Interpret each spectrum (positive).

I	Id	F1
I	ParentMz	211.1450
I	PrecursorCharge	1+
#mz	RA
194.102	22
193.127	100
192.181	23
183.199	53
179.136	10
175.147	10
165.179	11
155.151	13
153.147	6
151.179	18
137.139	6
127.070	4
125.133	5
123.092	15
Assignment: Small ions: 125.133 C9H17+, 123.092 C7H11N2+. Retention 2.8 min.

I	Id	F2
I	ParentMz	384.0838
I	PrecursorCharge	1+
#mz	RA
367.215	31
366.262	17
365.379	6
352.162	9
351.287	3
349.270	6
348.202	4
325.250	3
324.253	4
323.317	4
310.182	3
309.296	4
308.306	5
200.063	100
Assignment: [M+H]+ of C16H15F2N3O4S; best candidate, uncertain: Pantoprazole, COc1ccnc(CS(=O)c2nc3cc(OC(F)F)ccc3[nH]2)c1OC. This scan alone may not settle the call. Retention 3.0 min.
Structure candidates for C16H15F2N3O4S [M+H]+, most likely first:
- Pantoprazole, COc1ccnc(CS(=O)c2nc3cc(OC(F)F)ccc3[nH]2)c1OC (69%)
- COc1ccnc(CS(=O)c2nc3ccc(C(O)(F)F)cc3[nH]2)c1OC (3%)
- other (28%)

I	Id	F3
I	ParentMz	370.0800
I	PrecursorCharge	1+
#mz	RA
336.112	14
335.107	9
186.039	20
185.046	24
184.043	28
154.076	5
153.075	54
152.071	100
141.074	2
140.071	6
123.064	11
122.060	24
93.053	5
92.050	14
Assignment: Small ions: 152.071 C8H10NO2+, 140.071 C7H10NO2+, 122.060 C7H8NO+, 92.050 C6H6N+. Retention 3.1 min.

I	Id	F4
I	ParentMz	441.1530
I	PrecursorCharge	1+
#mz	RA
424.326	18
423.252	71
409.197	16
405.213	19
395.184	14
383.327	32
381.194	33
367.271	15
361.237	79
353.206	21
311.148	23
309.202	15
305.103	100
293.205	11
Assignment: Tentative composition C22H26NaO8+. Retention 3.4 min.

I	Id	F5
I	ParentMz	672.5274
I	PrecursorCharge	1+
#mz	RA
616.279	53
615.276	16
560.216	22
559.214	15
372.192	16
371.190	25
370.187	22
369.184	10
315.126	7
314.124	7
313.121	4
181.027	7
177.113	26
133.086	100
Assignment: Tentatively CCCCCCCCCCCCCCOCCOCCOCCOCCOCCOCCOCCOCCOCCOCCO or a related isomer (C34H70O11, [M+NH4]+). Some main peaks are unassigned, so the spectrum may be mixed. Retention 8.0 min.

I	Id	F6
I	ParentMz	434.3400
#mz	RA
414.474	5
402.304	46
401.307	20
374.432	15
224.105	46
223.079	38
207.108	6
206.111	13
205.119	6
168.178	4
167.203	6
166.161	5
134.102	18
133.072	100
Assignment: Tentative composition C23H49NO4P+. Retention 8.5 min.

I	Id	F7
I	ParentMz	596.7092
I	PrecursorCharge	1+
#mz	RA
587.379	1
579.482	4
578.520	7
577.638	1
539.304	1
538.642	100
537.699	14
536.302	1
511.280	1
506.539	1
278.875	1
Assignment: Likely inorganic or metal-containing ion. Retention 10.9 min.

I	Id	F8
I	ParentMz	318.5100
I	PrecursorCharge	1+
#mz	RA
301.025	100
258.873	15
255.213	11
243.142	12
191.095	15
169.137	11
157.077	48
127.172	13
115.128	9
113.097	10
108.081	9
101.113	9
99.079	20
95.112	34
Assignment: Small ions: 113.097 C7H13O+, 108.081 C7H10N+. Retention 13.7 min.

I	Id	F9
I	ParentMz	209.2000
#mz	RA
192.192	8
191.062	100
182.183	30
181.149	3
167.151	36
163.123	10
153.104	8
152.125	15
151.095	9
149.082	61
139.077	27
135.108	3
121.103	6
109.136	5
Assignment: Unknown. Retention 14.8 min.

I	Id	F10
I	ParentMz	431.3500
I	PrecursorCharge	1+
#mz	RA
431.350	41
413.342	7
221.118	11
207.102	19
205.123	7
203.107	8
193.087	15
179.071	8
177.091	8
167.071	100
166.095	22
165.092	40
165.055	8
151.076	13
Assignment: Formula candidates: C23H47N2O5+, score 0.71; C26H48NaO3+, score 0.11. Top candidate: [M+H]+ of C23H46N2O5. Under C23H47N2O5+: fragment formulas: 221.118 C13H17O3+, 207.102 C12H15O3+, 205.123 C13H17O2+, 203.107 C13H15O2+, 193.087 C11H13O3+, 179.071 C10H11O3+, 177.091 C11H13O2+, 167.071 C9H11O3+, 165.092 C10H13O2+, 165.055 C9H9O3+, 151.076 C9H11O2+. Retention 15.7 min.

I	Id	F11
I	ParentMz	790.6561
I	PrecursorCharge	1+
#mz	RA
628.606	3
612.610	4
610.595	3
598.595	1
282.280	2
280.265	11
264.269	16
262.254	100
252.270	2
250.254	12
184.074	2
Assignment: A weak lead: HexCer 42:3;O2, C48H89NO8, [M+H-H2O]+. Retention 18.2 min.
Assigned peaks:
- 250.254: C17H32N+
- 262.254: C18H32N+
- 264.269: C18H34N+
- 280.265: C18H34NO+
- 612.610: C42H78NO+

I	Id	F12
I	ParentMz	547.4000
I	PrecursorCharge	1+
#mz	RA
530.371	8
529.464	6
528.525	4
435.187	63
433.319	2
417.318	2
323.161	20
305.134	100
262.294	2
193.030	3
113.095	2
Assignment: Tentative composition C33H55O6+. Some main peaks are unassigned, so the spectrum may be mixed. Retention 19.3 min.

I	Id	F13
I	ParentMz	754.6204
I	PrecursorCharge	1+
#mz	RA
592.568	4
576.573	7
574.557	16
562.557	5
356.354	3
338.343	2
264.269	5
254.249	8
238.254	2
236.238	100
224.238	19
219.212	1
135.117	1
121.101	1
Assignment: A weak lead: HexCer 38:2;O2, C44H83NO8, [M+H]+. Retention 22.0 min.
Assigned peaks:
- 224.238: C15H30N+
- 236.238: C16H30N+
- 254.249: C16H32NO+
- 264.269: C18H34N+
- 562.557: C37H72NO2+
- 574.557: C38H72NO2+
- 576.573: C38H74NO2+

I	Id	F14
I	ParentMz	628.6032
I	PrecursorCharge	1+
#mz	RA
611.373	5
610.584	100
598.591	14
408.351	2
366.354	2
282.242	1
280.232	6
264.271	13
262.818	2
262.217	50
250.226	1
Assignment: Tentative composition C42H78NO2+. Retention 22.4 min.

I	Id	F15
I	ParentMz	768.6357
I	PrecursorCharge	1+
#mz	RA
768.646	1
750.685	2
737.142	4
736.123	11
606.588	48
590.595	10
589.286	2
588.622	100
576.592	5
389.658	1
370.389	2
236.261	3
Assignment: Tentative composition C45H86NO8+. Retention 22.6 min.

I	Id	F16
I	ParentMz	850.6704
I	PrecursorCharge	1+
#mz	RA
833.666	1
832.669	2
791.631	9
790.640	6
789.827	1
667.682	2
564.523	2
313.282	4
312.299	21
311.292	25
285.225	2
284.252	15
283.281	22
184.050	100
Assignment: A weak lead: PA O-47:6, C50H89O7P, [M+NH4]+. Retention 22.8 min.
Assigned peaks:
- 791.631: C48H88O6P+

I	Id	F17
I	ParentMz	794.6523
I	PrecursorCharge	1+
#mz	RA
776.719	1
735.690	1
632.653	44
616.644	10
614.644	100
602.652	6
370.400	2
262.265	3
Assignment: The ion is C47H88NO8+. This scan alone may not settle the call. Retention 22.8 min.

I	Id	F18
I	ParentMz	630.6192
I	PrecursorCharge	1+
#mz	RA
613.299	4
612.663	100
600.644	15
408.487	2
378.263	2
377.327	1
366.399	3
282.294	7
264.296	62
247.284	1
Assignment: The ion is C42H80NO2+. This scan alone may not settle the call. Some main peaks are unassigned, so the spectrum may be mixed. Retention 23.4 min.

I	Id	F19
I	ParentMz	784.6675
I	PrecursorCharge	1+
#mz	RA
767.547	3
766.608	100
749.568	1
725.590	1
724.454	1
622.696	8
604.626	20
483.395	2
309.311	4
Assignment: Tentative composition C46H90NO8+. Some main peaks are unassigned, so the spectrum may be mixed. Retention 23.4 min.

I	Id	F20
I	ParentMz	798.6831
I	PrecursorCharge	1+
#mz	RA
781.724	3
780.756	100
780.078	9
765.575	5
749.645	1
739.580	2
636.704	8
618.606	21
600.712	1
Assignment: Tentative composition C47H92NO8+. Retention 23.9 min.

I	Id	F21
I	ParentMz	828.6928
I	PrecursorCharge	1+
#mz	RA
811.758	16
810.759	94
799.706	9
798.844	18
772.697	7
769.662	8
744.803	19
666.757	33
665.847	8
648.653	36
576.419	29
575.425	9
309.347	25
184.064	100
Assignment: Tentative composition C48H94NO9+. This ion alone may not settle the call. Some main peaks are unassigned, so the spectrum may be mixed. Retention 24.0 min.

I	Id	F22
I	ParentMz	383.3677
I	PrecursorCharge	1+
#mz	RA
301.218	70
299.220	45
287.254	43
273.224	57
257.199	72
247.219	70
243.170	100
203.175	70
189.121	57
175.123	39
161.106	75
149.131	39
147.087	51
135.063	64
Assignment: The ion is C28H47+. This scan alone may not settle the call. Some main peaks are unassigned, so the spectrum may be mixed. Retention 28.6 min.

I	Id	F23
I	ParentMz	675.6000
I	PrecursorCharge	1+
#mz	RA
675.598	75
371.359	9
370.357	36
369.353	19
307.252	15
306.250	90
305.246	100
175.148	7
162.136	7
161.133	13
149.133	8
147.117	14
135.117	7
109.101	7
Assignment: Small ions: 161.133 C12H17+, 149.133 C11H17+, 147.117 C11H15+, 135.117 C10H15+, 109.101 C8H13+. Retention 29.0 min.

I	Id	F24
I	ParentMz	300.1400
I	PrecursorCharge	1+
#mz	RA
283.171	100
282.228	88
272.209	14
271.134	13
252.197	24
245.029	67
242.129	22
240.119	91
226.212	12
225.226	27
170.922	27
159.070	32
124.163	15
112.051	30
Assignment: Losses from the precursor: C2H4O2 to 240.119. Small ions: 112.051 C4H6N3O+. Retention 31.0 min.

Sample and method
Organism or sample type: Homo sapiens
Mass spectrometer: LTQ Velos ETD
Clinical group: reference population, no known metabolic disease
Method: LC-MS/MS lipidomics, positive mode
Material: cerebrospinal fluid
Study: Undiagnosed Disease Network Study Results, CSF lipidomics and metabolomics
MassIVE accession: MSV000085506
